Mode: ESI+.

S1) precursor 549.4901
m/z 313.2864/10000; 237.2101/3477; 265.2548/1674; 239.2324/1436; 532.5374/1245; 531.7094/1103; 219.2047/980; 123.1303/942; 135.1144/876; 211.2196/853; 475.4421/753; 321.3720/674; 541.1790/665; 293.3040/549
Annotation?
Tentative composition C35H65O4+. Much of the strong signal is not assigned to this ion. RT = 911 s

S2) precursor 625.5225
m/z 341.3065/10000 [C21H41O3+]; 95.0860/5361 [C7H11+]; 625.5218/4304 [C41H69O4+ precursor]; 109.1017/3159 [C8H13+]; 91.0546/3157 [C7H7+]; 131.0861/3057 [C10H11+]; 119.0860/2515 [C9H11+]; 117.0705/2170 [C9H9+]; 93.0703/2151 [C7H9+]; 105.0704/1948 [C8H9+]; 97.1016/1901 [C7H13+]; 145.1019/1882 [C11H13+]; 159.1175/1781 [C12H15+]; 395.3182/1404 [C24H43O4+]
What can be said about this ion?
Tentative composition C41H69O4+. RT = 958 s

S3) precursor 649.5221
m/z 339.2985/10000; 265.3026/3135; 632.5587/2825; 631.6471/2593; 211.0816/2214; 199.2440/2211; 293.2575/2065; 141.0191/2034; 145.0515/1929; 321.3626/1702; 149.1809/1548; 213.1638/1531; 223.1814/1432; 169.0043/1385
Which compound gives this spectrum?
Tentative composition C43H69O4+. A better scan would help confirm this. Much of the strong signal is not assigned to this ion. RT = 896 s

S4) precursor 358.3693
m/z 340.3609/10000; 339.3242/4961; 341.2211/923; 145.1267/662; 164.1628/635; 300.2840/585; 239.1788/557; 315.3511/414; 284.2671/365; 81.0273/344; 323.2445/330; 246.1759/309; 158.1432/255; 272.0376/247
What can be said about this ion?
Tentative composition C22H48NO2+. RT = 897 s

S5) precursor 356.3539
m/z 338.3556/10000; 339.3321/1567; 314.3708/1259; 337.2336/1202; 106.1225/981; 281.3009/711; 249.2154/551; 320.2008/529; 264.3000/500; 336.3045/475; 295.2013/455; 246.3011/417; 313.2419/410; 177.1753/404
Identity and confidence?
Ion formula C22H46NO2+; adduct and structure open. Much of the strong signal is not assigned to this ion. RT = 937 s

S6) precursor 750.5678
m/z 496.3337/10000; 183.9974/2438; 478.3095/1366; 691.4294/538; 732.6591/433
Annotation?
Tentative composition C40H81NO9P+. A better scan would help confirm this. Much of the strong signal is not assigned to this ion. RT = 958 s

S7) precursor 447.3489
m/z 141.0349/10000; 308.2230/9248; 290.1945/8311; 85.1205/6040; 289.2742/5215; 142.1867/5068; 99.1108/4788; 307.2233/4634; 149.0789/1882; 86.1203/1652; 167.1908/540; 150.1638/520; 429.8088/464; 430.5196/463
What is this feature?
Tentative composition C28H47O4+. Much of the strong signal is not assigned to this ion. RT = 921 s

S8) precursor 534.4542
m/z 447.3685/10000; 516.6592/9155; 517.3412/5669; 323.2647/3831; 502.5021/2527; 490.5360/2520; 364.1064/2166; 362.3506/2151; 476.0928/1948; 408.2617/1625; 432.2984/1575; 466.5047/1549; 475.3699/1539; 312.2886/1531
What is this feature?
Tentative composition C33H60NO4+. A better scan would help confirm this. Much of the strong signal is not assigned to this ion. RT = 960 s

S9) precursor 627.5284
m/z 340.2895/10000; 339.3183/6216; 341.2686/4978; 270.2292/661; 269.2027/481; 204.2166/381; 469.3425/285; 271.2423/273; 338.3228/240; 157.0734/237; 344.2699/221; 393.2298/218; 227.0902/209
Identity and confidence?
Tentative composition C41H69O4+. What was isolated is the M+2 isotope of that ion. RT = 923 s

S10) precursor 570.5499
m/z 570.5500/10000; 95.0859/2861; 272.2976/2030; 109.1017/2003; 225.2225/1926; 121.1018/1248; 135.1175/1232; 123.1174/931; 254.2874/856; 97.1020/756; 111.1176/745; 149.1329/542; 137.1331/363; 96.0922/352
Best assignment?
Low-mass fragments fit 149.1329 C11H17+, 137.1331 C10H17+, 135.1175 C10H15+, 123.1174 C9H15+, 121.1018 C9H13+, 111.1176 C8H15+, 109.1017 C8H13+, 97.1020 C7H13+, 95.0859 C7H11+. Formula: undetermined. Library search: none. RT = 938 s

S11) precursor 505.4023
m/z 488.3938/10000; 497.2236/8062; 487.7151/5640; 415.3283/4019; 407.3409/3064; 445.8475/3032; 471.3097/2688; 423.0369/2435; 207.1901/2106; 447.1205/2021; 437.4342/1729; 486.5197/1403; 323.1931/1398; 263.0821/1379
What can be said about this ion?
Tentative composition C30H53N2O4+. A better scan would help confirm this. Much of the strong signal is not assigned to this ion. RT = 935 s

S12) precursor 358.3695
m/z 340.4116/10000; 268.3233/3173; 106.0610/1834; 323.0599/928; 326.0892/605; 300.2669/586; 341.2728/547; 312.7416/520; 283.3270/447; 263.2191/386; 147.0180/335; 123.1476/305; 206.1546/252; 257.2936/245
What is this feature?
Tentative composition C22H48NO2+. RT = 938 s

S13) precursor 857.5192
m/z 282.9734/10000; 597.5059/4641; 575.5047/3379; 671.6198/1085; 672.5986/657; 615.5012/498 [C39H67O5+]; 769.5347/491; 207.9312/400; 649.5368/397; 770.5527/388; 265.0030/280
What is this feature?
Probably PI 34:2, C43H79O13P, as [M+Na]+. A better scan would help confirm this. Confidence 0.75. RT = 900 s

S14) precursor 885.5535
m/z 625.5344/10000 [C38H74O4P+]; 800.5693/2437; 854.5889/1868; 741.5609/967; 283.1195/641 [C14H19O6+]; 339.3400/590; 603.7271/567; 827.4564/520; 630.3245/480; 602.1653/380; 867.7320/374; 825.7291/318; 643.7166/303; 284.9793/277
Identity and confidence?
A weak lead: PI 38:5, C47H81O13P, [M+H]+. A better scan would help confirm this. Confidence 0.68. RT = 928 s

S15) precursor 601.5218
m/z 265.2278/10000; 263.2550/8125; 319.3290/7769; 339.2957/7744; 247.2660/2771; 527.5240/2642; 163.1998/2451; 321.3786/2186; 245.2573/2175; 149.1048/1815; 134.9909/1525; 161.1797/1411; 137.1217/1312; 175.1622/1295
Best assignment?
Tentative composition C39H69O4+. Much of the strong signal is not assigned to this ion. RT = 940 s

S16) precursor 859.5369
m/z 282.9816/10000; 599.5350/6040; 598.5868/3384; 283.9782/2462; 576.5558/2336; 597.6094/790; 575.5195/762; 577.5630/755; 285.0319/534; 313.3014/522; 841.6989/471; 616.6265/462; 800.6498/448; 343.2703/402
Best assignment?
Tentative composition C45H80O13P+. A better scan would help confirm this. RT = 906 s

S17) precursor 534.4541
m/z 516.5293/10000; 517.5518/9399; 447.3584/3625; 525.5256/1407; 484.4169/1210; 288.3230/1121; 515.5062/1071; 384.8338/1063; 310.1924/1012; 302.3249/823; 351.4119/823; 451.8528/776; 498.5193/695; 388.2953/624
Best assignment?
Tentative composition C33H60NO4+. A better scan would help confirm this. Much of the strong signal is not assigned to this ion. RT = 938 s

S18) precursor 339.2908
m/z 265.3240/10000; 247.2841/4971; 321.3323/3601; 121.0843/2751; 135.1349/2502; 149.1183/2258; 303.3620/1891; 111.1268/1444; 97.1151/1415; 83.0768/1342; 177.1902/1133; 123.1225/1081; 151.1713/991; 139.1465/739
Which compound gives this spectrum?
Tentative composition C21H39O3+. A better scan would help confirm this. Much of the strong signal is not assigned to this ion. RT = 956 s

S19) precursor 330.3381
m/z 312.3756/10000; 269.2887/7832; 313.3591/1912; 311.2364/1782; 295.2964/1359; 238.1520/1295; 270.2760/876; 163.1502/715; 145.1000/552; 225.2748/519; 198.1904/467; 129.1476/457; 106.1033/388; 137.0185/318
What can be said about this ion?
Ion formula C20H44NO2+; adduct and structure open. Much of the strong signal is not assigned to this ion. RT = 912 s

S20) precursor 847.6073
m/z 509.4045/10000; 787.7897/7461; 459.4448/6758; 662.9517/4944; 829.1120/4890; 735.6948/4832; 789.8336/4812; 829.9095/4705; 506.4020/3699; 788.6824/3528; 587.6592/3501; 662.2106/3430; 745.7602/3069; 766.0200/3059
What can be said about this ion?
Tentative composition C48H83N2O10+. Much of the strong signal is not assigned to this ion. RT = 941 s

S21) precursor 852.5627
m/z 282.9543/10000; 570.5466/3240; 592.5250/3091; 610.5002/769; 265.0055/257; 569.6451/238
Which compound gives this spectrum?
Tentative composition C43H83NO13P+. A better scan would help confirm this. RT = 941 s

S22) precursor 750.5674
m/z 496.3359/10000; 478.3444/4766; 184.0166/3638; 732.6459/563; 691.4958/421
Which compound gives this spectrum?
Tentative composition C40H81NO9P+. A better scan would help confirm this. RT = 920 s

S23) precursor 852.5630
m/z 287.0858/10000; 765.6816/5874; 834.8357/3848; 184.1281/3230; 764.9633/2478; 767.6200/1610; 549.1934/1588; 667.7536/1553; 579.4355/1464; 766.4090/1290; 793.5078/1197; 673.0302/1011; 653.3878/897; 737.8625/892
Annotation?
Tentative composition C43H83NO13P+. This ion alone may not settle the call. Much of the strong signal is not assigned to this ion. RT = 908 s

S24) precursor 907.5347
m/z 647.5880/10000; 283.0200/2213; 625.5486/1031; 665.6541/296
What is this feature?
Tentative composition C47H81NaO13P+. RT = 926 s

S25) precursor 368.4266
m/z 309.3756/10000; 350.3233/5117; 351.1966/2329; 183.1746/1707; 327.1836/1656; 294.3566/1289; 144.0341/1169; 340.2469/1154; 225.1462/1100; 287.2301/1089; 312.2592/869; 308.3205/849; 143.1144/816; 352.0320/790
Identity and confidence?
Tentative composition C25H54N+. Much of the strong signal is not assigned to this ion. RT = 936 s

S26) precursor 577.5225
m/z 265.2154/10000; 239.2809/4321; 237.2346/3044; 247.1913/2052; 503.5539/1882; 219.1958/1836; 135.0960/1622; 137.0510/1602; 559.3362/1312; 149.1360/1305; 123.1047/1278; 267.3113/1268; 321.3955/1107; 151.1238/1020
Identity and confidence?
Ion formula C37H69O4+; adduct and structure open. A better scan would help confirm this. Much of the strong signal is not assigned to this ion. RT = 931 s

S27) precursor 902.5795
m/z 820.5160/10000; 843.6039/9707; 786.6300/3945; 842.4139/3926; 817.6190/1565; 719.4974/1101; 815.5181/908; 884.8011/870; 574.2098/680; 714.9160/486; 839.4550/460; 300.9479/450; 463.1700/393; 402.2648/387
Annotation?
Tentative composition C47H85NO13P+. A better scan would help confirm this. RT = 961 s

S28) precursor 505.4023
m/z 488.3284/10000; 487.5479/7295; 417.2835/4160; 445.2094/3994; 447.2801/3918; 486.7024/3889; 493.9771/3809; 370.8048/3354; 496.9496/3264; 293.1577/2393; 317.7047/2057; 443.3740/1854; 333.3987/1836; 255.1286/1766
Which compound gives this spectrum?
Tentative composition C30H53N2O4+. A better scan would help confirm this. Much of the strong signal is not assigned to this ion. RT = 915 s

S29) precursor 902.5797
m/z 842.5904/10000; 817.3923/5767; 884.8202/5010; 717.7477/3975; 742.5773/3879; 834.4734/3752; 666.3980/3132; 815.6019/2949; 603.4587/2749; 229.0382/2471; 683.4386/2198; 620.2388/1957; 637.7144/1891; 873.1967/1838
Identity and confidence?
Tentative composition C47H85NO13P+. Much of the strong signal is not assigned to this ion. RT = 915 s

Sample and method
Species: Homo sapiens
Instrument: LTQ Orbitrap Velos
Study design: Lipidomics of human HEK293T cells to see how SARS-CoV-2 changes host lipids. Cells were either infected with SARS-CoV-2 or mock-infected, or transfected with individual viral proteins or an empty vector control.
Strain: HEK293T
Material: cells
Treatment: viral protein orf7a plasmid
Time: 48 h
Project: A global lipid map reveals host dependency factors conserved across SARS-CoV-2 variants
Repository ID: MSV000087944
